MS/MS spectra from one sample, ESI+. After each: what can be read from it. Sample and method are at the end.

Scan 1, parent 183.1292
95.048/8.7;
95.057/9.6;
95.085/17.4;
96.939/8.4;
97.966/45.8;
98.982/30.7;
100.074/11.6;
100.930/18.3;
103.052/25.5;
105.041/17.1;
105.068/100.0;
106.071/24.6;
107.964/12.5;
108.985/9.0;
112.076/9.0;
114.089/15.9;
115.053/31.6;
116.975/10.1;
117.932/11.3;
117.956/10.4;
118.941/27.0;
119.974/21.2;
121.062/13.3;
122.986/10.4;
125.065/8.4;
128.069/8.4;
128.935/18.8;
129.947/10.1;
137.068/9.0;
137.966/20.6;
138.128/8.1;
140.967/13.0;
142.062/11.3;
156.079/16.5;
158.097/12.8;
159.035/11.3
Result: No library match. No confident formula. Observed at 5.2 min.

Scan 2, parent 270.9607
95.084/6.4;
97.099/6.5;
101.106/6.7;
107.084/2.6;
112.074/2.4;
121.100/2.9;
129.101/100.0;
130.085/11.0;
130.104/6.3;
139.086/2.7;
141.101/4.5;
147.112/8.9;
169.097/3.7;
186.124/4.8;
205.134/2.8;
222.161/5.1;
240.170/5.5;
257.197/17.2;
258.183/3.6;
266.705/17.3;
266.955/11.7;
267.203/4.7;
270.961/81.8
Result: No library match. No confident formula. Observed at 5.2 min.

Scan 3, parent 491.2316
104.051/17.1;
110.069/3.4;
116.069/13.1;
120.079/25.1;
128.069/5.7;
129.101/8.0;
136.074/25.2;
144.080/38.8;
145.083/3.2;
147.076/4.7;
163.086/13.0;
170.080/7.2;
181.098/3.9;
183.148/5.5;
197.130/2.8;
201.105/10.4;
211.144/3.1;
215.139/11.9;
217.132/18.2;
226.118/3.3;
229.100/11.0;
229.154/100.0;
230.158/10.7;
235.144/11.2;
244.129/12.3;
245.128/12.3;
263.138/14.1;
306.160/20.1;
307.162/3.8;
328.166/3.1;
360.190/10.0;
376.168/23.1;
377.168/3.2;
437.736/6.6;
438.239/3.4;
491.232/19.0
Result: C24H35N4O5S+; most likely C24H34N4O5S as [M+H]+. No structure assigned. Likely class: Polypeptides. A better scan would help confirm this. Observed at 5.2 min.
Peak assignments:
104.051 C4H10NS+
116.069 C5H10NO2+
120.079 C8H10N+
128.069 C6H10NO2+
129.101 C6H13N2O+
136.074 C8H10NO+
144.080 C10H10N+
147.076 C5H11N2O3+
163.086 C9H11N2O+
170.080 C8H12NO3+
183.148 C10H19N2O+
201.105 C9H17N2OS+
491.232 precursor
Structure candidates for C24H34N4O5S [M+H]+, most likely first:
CSCCC(N)C(=O)N1CCCC1C(=O)NC(Cc1ccccc1)C(=O)N1CCCC1C(=O)O (in silico) (18%)
other (82%)

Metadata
Source: Xenorhabdus
MS platform: impact
Preparation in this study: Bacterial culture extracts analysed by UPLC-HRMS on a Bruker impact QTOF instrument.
Data set: Xenorhabdus Photorhabdus GoetheUni
Tags: Xenorhabdus, Photorhabus
Repository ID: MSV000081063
